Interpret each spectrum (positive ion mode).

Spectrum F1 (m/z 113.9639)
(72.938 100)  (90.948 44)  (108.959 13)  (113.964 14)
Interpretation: Reads as iron adduct ion (FeC2H4NO+). Eluted at 2.6 min.

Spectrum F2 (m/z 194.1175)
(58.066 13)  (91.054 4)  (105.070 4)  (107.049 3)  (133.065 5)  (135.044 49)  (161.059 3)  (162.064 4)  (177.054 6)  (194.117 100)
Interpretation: Fragments: 135.044 C8H7O2+, 58.066 C3H8N+. [M]+ of C11H16NO2; best candidate, uncertain: (4-carboxyphenyl)methyl-trimethylazanium, C[N+](C)(C)Cc1ccc(C(=O)O)cc1. Eluted at 2.6 min.
Structure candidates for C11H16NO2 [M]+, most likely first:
  (4-carboxyphenyl)methyl-trimethylazanium, C[N+](C)(C)Cc1ccc(C(=O)O)cc1: 0.54
  (3-carboxyphenyl)methyl-trimethylazanium, C[N+](C)(C)Cc1cccc(C(=O)O)c1: 0.06
  other: 0.40

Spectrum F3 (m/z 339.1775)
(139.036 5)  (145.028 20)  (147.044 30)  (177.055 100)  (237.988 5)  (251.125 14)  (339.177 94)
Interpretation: Formula candidates: C16H28NaO6+ (70% of fragment height). Eluted at 2.6 min.

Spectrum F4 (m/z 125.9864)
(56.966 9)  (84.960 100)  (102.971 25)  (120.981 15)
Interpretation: Reads as calcium adduct ion (CaC3H4NO2+). Eluted at 2.7 min.

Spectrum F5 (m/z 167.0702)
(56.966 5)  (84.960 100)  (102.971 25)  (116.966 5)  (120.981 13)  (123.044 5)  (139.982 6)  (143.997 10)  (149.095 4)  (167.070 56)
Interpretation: The ion is C9H11O3+. This scan alone may not settle the call. Some main peaks are unassigned, so the spectrum may be mixed. Eluted at 2.8 min.

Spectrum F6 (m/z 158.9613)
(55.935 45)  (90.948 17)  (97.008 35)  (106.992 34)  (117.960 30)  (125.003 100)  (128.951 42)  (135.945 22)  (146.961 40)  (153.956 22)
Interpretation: Reads as inorganic or metal-containing ion. Eluted at 2.8 min.

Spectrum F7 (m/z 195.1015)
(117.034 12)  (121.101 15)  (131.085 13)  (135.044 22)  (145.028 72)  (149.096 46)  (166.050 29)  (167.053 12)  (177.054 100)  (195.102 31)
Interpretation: Fragments: 149.096 C10H13O+, 135.044 C8H7O2+, 131.085 C10H11+, 121.101 C9H13+. Ion C11H15O3+, likely [M+H]+ of C11H14O3; structure open. Some main peaks are unassigned, so the spectrum may be mixed. Eluted at 2.8 min.

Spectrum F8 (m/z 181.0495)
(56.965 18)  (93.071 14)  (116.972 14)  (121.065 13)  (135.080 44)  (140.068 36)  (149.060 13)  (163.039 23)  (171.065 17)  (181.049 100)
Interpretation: Ion C9H9O4+, likely [M+H]+ of C9H8O4; structure open. Eluted at 3.0 min.

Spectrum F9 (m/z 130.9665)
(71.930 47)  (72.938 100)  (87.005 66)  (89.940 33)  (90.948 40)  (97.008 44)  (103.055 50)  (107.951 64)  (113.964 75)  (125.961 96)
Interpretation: Reads as iron adduct ion (FeC2H5NO2+). Eluted at 3.1 min.

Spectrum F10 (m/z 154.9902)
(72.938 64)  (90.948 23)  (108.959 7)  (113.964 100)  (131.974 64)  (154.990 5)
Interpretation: Reads as inorganic or metal-containing ion. Eluted at 3.1 min.

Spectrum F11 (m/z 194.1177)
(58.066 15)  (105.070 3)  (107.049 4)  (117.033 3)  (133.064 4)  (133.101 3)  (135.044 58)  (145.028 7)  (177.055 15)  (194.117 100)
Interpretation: Peaks explained: 135.044 C8H7O2+, 133.064 C9H9O+, 107.049 C7H7O+, 58.066 C3H8N+. Ion formula probably C11H16NO2+. Eluted at 3.1 min.
Structure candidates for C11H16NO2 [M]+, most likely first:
  (4-carboxyphenyl)methyl-trimethylazanium, C[N+](C)(C)Cc1ccc(C(=O)O)cc1: 0.16
  other: 0.84

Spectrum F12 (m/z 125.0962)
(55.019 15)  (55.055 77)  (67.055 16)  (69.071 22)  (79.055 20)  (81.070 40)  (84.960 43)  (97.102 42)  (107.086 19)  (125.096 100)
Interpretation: Ion C8H13O+, likely [M+H]+ of C8H12O; structure open. Eluted at 3.2 min.

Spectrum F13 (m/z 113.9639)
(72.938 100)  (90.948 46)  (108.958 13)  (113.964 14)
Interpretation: Reads as iron adduct ion (FeC2H4NO+). Eluted at 3.2 min.

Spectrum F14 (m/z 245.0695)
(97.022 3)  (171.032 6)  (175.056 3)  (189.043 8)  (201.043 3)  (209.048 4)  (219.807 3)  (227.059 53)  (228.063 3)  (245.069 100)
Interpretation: Reads as metal adduct ion. Eluted at 3.2 min.

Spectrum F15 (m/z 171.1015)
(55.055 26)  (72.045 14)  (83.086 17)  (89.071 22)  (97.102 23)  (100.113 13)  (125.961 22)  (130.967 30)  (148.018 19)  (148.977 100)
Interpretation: The ion is C9H15O3+. Some main peaks are unassigned, so the spectrum may be mixed. Eluted at 3.2 min.

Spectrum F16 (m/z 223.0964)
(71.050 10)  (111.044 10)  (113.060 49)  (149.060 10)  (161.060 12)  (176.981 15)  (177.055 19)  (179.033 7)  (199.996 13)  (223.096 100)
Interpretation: Ion C12H15O4+, likely [M+H]+ of C12H14O4; structure open. Eluted at 3.3 min.

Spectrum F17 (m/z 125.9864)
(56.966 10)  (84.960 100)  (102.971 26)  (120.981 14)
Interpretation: Reads as calcium adduct ion (CaC3H4NO2+). Eluted at 3.3 min.

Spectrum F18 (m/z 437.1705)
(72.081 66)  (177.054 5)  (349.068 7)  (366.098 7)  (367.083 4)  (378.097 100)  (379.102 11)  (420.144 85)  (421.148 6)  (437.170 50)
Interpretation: Peaks explained: 420.144 C24H22NO6+, 378.097 C21H16NO6+. Ion formula probably C24H25N2O6+. Eluted at 3.4 min.

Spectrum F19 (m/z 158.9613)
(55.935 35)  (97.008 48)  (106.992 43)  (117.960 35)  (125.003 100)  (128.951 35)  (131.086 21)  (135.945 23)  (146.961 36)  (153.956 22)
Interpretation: Reads as inorganic or metal-containing ion. Eluted at 3.5 min.

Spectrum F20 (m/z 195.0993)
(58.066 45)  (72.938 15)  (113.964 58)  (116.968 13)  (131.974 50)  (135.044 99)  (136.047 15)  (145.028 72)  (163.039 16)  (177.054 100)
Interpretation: Not annotated. Eluted at 3.5 min.

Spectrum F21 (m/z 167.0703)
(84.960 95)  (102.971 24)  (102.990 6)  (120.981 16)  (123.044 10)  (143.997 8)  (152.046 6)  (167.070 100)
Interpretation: The ion is C9H11O3+. This scan alone may not settle the call. Some main peaks are unassigned, so the spectrum may be mixed. Eluted at 3.6 min.

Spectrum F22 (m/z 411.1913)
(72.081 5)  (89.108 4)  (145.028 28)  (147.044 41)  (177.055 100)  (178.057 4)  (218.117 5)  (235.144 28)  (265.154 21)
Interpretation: Fragment formulas: 235.144 C13H19N2O2+, 177.055 C10H9O3+, 147.044 C9H7O2+, 145.028 C9H5O2+. Likely COc1cc(C=CC(=O)NCCCCNC(=O)C=Cc2ccc(O)cc2)ccc1O (C23H26N2O5, [M+H]+). Class: Cinnamic acids and derivatives. Eluted at 3.6 min.
Structure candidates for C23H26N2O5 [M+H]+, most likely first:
  COc1cc(C=CC(=O)NCCCCNC(=O)C=Cc2ccc(O)cc2)ccc1O: 0.73
  Coumaroyl feruloylputrescine, COc1cc(C=CC(=O)N(CCCCN)C(=O)C=Cc2ccc(O)cc2)ccc1O: 0.04
  other: 0.23

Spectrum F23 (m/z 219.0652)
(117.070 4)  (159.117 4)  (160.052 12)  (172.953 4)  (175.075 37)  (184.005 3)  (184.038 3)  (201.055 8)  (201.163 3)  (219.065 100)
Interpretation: Ion formula probably C12H11O4+. This scan alone may not settle the call. Eluted at 3.6 min.
Structure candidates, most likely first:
  Radicinin, CC=Cc1cc2c(c(=O)o1)C(=O)C(O)C(C)O2 as [M+H-H2O]+: 0.20
  3,4,9,10-tetrahydropyrano[2,3-f]chromene-2,8-dione, O=C1CCc2c(ccc3c2OC(=O)CC3)O1 as [M+H]+: 0.04
  other: 0.76

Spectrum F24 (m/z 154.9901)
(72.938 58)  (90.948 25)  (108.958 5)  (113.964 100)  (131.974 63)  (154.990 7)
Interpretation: Reads as inorganic or metal-containing ion. Eluted at 3.7 min.

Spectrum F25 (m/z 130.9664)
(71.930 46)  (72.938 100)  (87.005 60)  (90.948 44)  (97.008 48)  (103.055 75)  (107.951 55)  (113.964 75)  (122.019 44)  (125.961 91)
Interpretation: Reads as iron adduct ion (FeC2H5NO2+). Eluted at 3.7 min.

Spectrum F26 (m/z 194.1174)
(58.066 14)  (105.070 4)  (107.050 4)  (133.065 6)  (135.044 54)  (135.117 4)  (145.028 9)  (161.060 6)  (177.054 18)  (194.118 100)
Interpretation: Main product ions: 135.044 C8H7O2+, 133.065 C9H9O+, 107.050 C7H7O+, 58.066 C3H8N+. Ion formula probably C11H16NO2+. Eluted at 3.9 min.
Structure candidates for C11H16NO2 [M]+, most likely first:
  (4-carboxyphenyl)methyl-trimethylazanium, C[N+](C)(C)Cc1ccc(C(=O)O)cc1: 0.16
  other: 0.84

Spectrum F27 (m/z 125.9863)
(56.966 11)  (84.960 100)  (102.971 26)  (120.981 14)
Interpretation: Reads as calcium adduct ion (CaC3H4NO2+). Eluted at 3.9 min.

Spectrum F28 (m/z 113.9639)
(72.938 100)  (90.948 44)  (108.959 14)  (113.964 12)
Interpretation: Reads as iron adduct ion (FeC2H4NO+). Eluted at 4.0 min.

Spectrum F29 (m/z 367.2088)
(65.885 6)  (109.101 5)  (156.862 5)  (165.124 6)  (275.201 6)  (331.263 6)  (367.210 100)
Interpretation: Ion formula probably C18H32NaO6+. This scan alone may not settle the call. Eluted at 4.1 min.

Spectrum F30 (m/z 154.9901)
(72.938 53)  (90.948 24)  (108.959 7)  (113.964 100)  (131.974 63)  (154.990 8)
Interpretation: Reads as inorganic or metal-containing ion. Eluted at 4.2 min.

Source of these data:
MS platform: Q Exactive
Run type: blank
Method: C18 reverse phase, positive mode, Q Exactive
Project: ONR Primary - Stool and Plasma
Tags: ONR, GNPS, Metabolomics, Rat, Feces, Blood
